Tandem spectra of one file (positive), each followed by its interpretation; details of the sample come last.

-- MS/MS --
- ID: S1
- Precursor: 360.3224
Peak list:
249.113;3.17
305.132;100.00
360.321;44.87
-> The ion is C22H43NNaO+. This ion alone may not settle the call. Some main peaks are unassigned, so the spectrum may be mixed. RT 35.9 min.

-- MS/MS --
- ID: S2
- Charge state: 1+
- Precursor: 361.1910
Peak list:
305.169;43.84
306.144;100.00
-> Tentative composition C21H30O3P+. A better scan would help confirm this. RT 36.1 min.

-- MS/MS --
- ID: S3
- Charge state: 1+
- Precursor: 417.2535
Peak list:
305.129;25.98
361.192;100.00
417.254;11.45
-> Losses from the precursor: C4H8 to 361.192. Assigned ions: 361.192 C21H30O3P+, 305.129 C17H22O3P+. Ion C25H38O3P+, likely [M+H]+ of C25H37O3P; structure open. Class: Benzene and substituted derivatives. Estimated probability 0.88. RT 36.1 min.
Structure candidates for C25H37O3P [M+H]+, most likely first: 8% CC(C)(C)c1ccc(OP(C)(=O)Oc2ccc(C(C)(C)C)cc2C(C)(C)C)cc1 (in silico); 5% Cc1ccc(OP(O)Oc2ccc(C(C)(C)C)cc2C(C)(C)C)c(C(C)(C)C)c1; 4% Cc1cc(C(C)(C)C)ccc1OP(O)Oc1ccc(C(C)(C)C)cc1C(C)(C)C; 83% something else

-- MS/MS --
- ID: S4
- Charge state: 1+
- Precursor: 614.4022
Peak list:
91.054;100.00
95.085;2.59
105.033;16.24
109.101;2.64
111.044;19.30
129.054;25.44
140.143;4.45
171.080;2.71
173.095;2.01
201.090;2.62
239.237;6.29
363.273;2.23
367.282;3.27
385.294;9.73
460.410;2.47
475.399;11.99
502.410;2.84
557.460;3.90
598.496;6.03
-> Assigned ions: 385.294 C22H41O5+, 239.237 C16H31O+, 129.054 C6H9O3+, 111.044 C6H7O2+, 105.033 C7H5O+, 91.054 C7H7+. Ion C36H56NO7+, likely [M+NH4]+ of C36H52O7; structure open. Estimated probability 0.86. RT 36.3 min.
Structure candidates for C36H52O7 [M+NH4]+, most likely first: 18% CCCCCCCCCCCCCCCC(=O)OCC(O)C1OC(c2ccccc2)OC2COC(c3ccccc3)OC21; 10% CC(C)CCCCCCCCCCCCC(=O)OCC(O)C1OC(c2ccccc2)OC2COC(c3ccccc3)OC21; 72% something else

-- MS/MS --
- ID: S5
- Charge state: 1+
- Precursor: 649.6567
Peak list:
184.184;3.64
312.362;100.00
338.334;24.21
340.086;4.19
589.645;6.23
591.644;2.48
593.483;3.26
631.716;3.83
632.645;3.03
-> Tentative formulas, best first: C42H85N2O2+ (score 0.36, explains 42%). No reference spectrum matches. RT 36.3 min.

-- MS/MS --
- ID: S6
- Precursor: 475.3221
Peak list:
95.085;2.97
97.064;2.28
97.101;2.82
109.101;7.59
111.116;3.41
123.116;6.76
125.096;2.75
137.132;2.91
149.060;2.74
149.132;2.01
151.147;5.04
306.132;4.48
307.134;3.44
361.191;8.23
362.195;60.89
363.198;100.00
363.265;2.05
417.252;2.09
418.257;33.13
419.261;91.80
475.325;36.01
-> Losses from the precursor: C4H8 to 419.261. Small ions: 151.147 C11H19+, 123.116 C9H15+, 109.101 C8H13+. No confident formula. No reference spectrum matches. RT 36.5 min.

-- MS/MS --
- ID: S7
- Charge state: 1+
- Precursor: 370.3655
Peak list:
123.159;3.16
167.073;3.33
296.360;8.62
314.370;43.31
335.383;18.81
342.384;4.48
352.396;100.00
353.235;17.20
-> Tentative composition C23H48NO2+. A better scan would help confirm this. Some main peaks are unassigned, so the spectrum may be mixed. RT 36.6 min.

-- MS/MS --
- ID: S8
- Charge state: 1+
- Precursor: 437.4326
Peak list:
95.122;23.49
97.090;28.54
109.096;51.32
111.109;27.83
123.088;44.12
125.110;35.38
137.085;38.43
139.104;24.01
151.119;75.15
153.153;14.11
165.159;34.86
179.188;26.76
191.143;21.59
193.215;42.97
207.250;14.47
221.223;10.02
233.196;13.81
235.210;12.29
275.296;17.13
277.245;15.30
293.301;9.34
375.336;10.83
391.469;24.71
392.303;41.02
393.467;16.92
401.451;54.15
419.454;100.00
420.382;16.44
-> The ion is C29H57O2+. A better scan would help confirm this. Some main peaks are unassigned, so the spectrum may be mixed. RT 36.8 min.

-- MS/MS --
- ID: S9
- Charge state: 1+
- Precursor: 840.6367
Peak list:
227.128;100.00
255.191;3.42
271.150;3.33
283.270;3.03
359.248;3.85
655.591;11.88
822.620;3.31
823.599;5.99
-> Tentatively CCCCCCCCCCCC(=O)OCCOCCOCCOCCOCCOCCOCCOCCOCCOCCOC(=O)CCCCCCCCCCC or a related isomer (C44H86O13, [M+NH4]+). A better scan would help confirm this. Estimated probability 0.51. RT 36.8 min.
Structure candidates for C44H86O13 [M+NH4]+, most likely first: 32% CCCCCCCCCCCC(=O)OCCOCCOCCOCCOCCOCCOCCOCCOCCOCCOC(=O)CCCCCCCCCCC; 6% CCCCCCCCCCCCCC(=O)OCCOCCOCCOCCOCCOCCOCCOCCOCCOCCOC(=O)CCCCCCCCC (in silico); 62% something else

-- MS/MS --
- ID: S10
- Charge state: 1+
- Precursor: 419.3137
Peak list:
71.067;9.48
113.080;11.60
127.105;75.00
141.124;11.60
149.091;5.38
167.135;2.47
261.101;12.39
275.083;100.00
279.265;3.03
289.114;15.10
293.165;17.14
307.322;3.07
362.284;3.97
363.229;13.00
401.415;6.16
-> The ion is C26H43O4+. A better scan would help confirm this. Some main peaks are unassigned, so the spectrum may be mixed. RT 36.9 min.

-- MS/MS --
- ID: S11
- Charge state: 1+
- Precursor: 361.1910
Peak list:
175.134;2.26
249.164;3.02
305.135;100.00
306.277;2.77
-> Tentative composition C21H30O3P+. A better scan would help confirm this. Some main peaks are unassigned, so the spectrum may be mixed. RT 37.0 min.

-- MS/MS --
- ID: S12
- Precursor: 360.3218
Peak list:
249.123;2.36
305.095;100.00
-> The ion is C22H43NNaO+. This ion alone may not settle the call. Some main peaks are unassigned, so the spectrum may be mixed. RT 37.0 min.

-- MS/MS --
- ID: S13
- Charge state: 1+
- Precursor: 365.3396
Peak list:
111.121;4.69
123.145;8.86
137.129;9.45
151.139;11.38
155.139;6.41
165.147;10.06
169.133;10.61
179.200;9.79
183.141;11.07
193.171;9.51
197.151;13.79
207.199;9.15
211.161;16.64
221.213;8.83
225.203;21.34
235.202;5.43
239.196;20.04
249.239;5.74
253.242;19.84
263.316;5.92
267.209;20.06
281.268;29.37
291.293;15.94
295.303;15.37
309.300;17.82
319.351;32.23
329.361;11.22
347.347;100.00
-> The ion is C24H45O2+. A better scan would help confirm this. Some main peaks are unassigned, so the spectrum may be mixed. RT 37.1 min.

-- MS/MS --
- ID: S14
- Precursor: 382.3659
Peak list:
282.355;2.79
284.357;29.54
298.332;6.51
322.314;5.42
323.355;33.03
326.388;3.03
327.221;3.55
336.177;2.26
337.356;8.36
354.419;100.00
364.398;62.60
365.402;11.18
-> Tentative composition C24H48NO2+. A better scan would help confirm this. Some main peaks are unassigned, so the spectrum may be mixed. RT 37.2 min.

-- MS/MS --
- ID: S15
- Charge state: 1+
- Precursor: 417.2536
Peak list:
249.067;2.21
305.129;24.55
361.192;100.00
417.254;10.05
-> Losses from the precursor: C4H8 to 361.192. Main product ions: 361.192 C21H30O3P+, 305.129 C17H22O3P+. Ion C25H38O3P+, likely [M+H]+ of C25H37O3P; structure open. Estimated probability 0.88. RT 37.2 min.
Structure candidates for C25H37O3P [M+H]+, most likely first: 8% CC(C)(C)c1ccc(OP(C)(=O)Oc2ccc(C(C)(C)C)cc2C(C)(C)C)cc1 (in silico); 5% Cc1ccc(OP(O)Oc2ccc(C(C)(C)C)cc2C(C)(C)C)c(C(C)(C)C)c1; 4% Cc1cc(C(C)(C)C)ccc1OP(O)Oc1ccc(C(C)(C)C)cc1C(C)(C)C; 83% something else

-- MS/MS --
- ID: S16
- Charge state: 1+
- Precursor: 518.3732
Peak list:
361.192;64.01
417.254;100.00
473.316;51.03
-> Losses from the precursor: C2H7N to 473.316. Tentative formulas, best first: C31H53NO3P+ (score 0.23, explains 100%). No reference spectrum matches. RT 37.2 min.

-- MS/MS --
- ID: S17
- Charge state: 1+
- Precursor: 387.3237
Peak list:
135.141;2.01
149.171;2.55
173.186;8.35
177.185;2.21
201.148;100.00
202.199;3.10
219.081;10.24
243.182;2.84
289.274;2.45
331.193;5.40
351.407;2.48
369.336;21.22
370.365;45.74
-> Tentative composition C24H44NaO2+. This ion alone may not settle the call. RT 37.3 min.

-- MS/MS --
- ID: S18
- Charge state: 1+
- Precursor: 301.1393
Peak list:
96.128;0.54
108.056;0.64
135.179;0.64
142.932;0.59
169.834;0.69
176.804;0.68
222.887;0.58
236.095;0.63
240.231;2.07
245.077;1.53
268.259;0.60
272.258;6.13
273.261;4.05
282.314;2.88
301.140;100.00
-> Losses from the precursor: C4H8 to 245.077. Tentative composition C16H22NaO4+. RT 37.3 min.

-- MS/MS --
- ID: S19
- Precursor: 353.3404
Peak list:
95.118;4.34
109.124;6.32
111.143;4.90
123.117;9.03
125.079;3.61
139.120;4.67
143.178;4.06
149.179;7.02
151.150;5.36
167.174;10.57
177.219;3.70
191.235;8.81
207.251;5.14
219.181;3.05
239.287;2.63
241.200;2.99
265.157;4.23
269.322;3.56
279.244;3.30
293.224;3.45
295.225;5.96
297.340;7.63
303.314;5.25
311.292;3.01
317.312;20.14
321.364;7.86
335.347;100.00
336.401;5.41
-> The ion is C23H45O2+. A better scan would help confirm this. Some main peaks are unassigned, so the spectrum may be mixed. RT 37.5 min.

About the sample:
Sample origin: Homo sapiens
Mass spectrometer: LTQ Orbitrap Velos
Extract: MPLEx chloroform phase (lipids)
Time: 0 h
Method: lipidomics, positive mode, HSS T3 column, LTQ Orbitrap Velos
Treatment: mock infection
Material: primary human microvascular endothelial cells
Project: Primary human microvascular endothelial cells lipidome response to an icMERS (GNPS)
